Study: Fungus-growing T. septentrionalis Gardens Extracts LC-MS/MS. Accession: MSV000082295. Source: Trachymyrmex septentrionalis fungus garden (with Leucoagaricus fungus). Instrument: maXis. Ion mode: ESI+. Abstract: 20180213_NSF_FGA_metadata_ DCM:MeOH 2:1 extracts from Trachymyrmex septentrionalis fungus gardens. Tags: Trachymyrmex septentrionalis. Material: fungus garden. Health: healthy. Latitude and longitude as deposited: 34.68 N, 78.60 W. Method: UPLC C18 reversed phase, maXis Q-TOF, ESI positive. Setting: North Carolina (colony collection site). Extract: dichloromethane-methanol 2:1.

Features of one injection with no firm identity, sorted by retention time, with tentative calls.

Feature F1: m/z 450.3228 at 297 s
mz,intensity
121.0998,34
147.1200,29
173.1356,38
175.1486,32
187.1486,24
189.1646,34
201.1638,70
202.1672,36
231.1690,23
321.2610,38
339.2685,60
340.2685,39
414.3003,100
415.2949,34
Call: [M+H]+ of C26H43NO5; probably glycodeoxycholic acid, CC(CCC(=O)NCC(=O)O)C1CCC2C3CCC4CC(O)CCC4(C)C3CC(O)C12C or a near isomer.

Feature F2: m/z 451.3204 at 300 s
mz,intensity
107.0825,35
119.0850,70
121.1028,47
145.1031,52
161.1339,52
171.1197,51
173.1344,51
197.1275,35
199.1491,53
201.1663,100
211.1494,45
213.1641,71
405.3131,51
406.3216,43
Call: C30H43O3+; most likely C30H42O3 as [M+H]+. No structure assigned. Some main peaks are unassigned, so the spectrum may be mixed.

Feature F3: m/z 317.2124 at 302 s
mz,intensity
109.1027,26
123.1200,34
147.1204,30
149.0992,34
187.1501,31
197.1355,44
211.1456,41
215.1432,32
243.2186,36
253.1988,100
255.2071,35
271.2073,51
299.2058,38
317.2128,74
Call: C20H29O3+; most likely C20H28O3 as [M+H]+. No structure assigned. Some main peaks are unassigned, so the spectrum may be mixed.

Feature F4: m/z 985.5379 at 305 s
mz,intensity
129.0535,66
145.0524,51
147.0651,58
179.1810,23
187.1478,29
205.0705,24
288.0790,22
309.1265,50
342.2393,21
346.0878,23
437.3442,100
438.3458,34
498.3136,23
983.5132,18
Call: Tentative composition C50H81O19+. Likely class: Prenol lipids. Estimated probability 0.85.
Assigned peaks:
  129.0535 = C6H9O3+
  147.0651 = C6H11O4+
  179.1810 = C13H23+
  187.1478 = C14H19+
  205.0705 = C8H13O6+
  288.0790 = C19H12O3+•
  309.1265 = C23H17O+
  346.0878 = C14H18O10+•
  498.3136 = C34H42O3+•

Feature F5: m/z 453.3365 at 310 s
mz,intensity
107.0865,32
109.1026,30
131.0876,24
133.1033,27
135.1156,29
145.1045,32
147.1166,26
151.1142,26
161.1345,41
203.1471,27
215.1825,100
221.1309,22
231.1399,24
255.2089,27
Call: Tentative composition C30H45O3+. Some main peaks are unassigned, so the spectrum may be mixed.

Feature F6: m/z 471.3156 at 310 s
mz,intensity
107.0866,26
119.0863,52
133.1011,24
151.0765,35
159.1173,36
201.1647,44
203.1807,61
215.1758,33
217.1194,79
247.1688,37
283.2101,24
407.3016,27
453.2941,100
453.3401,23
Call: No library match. No confident formula. Neutral losses: CH2O2 + H2O to 407.3016. By mass alone: 159.1173 C12H15+, 133.1011 C10H13+, 119.0863 C9H11+, 107.0866 C8H11+.

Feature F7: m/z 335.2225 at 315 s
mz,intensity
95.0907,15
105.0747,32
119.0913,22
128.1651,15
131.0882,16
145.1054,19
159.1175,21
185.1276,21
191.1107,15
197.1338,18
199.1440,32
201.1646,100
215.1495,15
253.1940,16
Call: C20H31O4+; most likely C20H30O4 as [M+H]+. No structure assigned. Some main peaks are unassigned, so the spectrum may be mixed.

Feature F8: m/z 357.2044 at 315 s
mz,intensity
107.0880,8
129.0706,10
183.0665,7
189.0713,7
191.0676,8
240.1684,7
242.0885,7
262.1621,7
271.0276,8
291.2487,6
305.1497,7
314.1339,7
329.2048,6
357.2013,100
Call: Tentative composition C20H30NaO4+. This ion alone may not settle the call.

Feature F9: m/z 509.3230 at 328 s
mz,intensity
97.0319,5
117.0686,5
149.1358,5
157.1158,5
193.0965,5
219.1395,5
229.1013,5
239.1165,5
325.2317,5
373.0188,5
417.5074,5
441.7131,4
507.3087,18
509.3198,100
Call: Composition C30H46NaO5+; not identified further. This ion alone may not settle the call.

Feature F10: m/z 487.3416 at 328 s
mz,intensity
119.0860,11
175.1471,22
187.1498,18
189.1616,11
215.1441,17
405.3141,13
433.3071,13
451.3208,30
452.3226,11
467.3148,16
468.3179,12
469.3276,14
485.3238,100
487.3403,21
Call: C30H47O5+; most likely C30H46O5 as [M+H]+. No structure assigned.

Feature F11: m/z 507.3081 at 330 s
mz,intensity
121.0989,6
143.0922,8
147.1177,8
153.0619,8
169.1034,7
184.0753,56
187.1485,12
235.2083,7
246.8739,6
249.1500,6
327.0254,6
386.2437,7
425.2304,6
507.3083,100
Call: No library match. No confident formula. By mass alone: 147.1177 C11H15+, 143.0922 C5H11N4O+.

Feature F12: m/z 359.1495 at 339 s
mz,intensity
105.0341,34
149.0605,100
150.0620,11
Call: Tentative composition C20H23O6+. This ion alone may not settle the call. Estimated probability 0.75.
Assigned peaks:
  105.0341 = C7H5O+
  149.0605 = C9H9O2+

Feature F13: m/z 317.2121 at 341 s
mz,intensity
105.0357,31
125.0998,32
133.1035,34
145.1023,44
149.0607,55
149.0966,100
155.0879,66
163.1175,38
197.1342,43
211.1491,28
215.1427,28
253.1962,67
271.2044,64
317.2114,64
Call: C20H29O3+; most likely C20H28O3 as [M+H]+. No structure assigned.

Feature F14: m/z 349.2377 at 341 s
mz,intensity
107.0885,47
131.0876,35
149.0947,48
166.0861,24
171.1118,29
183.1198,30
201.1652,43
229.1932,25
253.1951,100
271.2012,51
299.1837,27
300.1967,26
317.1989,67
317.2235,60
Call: Tentative composition C21H33O4+. Some main peaks are unassigned, so the spectrum may be mixed.

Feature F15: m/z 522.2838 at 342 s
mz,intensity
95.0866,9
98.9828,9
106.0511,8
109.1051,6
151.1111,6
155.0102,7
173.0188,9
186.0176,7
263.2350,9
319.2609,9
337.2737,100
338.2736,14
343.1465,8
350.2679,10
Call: Likely the lipid LPS 18:2 (C24H44NO9P, [M+H]+). Estimated probability 0.75.
Assigned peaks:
  95.0866 = C7H11+
  106.0511 = C3H8NO3+
  151.1111 = C10H15O+
  155.0102 = C3H8O5P+
  263.2350 = C18H31O+
  319.2609 = C21H35O2+
  337.2737 = C21H37O3+ (C3H8NO6P lost)
  350.2679 = C21H36NO3+ (C3H9O6P lost)

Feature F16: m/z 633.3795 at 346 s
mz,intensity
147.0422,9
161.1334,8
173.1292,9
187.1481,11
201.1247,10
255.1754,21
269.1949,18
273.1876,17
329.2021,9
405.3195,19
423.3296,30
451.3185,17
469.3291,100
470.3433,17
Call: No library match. No confident formula. By mass alone: 161.1334 C12H17+.

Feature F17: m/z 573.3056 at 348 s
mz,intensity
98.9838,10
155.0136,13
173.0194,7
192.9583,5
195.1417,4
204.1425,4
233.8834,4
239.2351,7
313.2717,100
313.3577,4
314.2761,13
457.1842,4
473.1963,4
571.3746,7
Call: Tentatively the lipid LPI 16:0 (C25H49O12P, [M+H]+). Estimated probability 0.58.
Assigned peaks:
  98.9838 = H4O4P+
  313.2717 = C19H37O3+
  457.1842 = C18H34O11P+ (C7H16O lost)

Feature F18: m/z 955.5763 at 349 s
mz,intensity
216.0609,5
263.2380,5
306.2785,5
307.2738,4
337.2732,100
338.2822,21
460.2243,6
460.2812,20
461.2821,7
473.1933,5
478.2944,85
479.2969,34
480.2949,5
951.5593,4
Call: Tentative composition C46H89N2O14P2+. Likely class: Glycerophospholipids. Estimated probability 0.82.
Assigned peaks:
  263.2380 = C18H31O+
  306.2785 = C20H36NO+
  307.2738 = C19H35N2O+
  337.2732 = C21H37O3+
  460.2812 = C23H43NO6P+

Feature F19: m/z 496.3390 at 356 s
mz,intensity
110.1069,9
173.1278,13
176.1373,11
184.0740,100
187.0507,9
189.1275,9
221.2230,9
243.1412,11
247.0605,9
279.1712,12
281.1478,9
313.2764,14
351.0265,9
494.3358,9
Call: Tentative composition C24H51NO7P+. Estimated probability 0.86.
Assigned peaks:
  184.0740 = C5H15NO4P+
  187.0507 = C8H12O3P+
  189.1275 = C13H17O+
  279.1712 = C13H28O4P+

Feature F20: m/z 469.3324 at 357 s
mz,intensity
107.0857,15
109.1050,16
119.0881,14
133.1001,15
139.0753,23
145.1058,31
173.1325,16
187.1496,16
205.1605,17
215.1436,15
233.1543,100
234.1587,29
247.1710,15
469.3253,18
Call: Tentative composition C30H45O4+. Estimated probability 0.81.
Assigned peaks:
  107.0857 = C8H11+
  133.1001 = C10H13+
  139.0753 = C8H11O2+
  173.1325 = C13H17+
  187.1496 = C14H19+
  215.1436 = C15H19O+
  233.1543 = C15H21O2+
  247.1710 = C16H23O2+

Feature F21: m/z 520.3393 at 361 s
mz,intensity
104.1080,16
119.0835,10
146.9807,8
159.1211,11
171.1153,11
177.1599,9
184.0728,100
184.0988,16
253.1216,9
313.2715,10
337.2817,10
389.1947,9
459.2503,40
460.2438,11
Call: Tentatively the lipid LPC 18:2 (C26H50NO7P, [M+H]+). Estimated probability 0.58.
Assigned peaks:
  104.1080 = C5H14NO+
  184.0728 = C5H15NO4P+
  313.2715 = C19H37O3+

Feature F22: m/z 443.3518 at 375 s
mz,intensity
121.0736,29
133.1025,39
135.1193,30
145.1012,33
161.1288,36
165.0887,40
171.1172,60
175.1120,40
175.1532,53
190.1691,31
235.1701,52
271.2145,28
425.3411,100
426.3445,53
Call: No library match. No confident formula. Neutral losses: H2O to 425.3411. By mass alone: 171.1172 C13H15+, 145.1012 C11H13+, 133.1025 C10H13+.

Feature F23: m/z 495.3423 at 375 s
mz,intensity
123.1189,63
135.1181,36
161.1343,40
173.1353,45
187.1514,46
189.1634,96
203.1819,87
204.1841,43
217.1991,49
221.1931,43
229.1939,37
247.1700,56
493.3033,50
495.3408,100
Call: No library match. No confident formula. By mass alone: 135.1181 C10H15+.

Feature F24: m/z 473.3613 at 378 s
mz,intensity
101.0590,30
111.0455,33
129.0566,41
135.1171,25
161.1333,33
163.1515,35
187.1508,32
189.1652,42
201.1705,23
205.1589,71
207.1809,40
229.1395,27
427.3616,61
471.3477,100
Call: Composition C30H49O4+; not identified further. Some main peaks are unassigned, so the spectrum may be mixed.

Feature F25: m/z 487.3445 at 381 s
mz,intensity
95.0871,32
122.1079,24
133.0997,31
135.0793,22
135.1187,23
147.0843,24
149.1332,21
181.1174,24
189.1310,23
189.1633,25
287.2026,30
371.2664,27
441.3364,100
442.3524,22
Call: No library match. No confident formula. By mass alone: 149.1332 C11H17+.

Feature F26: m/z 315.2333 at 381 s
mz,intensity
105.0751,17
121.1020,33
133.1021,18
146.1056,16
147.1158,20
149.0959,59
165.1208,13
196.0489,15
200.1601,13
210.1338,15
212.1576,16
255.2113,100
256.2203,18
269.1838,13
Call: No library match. Candidate ion formulas, none certain: C21H31O2+, score 0.35. Neutral losses: C2H4O2 to 255.2113. By mass alone: 133.1021 C10H13+, 121.1020 C9H13+.

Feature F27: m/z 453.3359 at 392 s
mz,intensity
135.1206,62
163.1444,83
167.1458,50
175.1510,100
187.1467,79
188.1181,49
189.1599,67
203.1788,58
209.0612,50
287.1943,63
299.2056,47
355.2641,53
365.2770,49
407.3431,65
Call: Tentative composition C30H45O3+. Some main peaks are unassigned, so the spectrum may be mixed.

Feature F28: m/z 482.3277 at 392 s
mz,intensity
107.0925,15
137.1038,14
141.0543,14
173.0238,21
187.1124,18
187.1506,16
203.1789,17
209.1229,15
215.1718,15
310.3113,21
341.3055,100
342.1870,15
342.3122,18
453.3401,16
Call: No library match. Candidate ion formulas, none certain: C27H48NO4S+, score 0.25.

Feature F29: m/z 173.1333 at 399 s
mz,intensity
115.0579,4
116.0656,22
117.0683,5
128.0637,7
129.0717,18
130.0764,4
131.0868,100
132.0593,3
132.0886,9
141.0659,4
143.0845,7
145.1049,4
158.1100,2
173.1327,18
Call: Tentative composition C13H17+. This scan alone may not settle the call. Estimated probability 0.85.
Assigned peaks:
  131.0868 = C10H11+ (C3H6 lost)
  143.0845 = C11H11+ (C2H6 lost)
  173.1327 = C13H17+ (precursor)
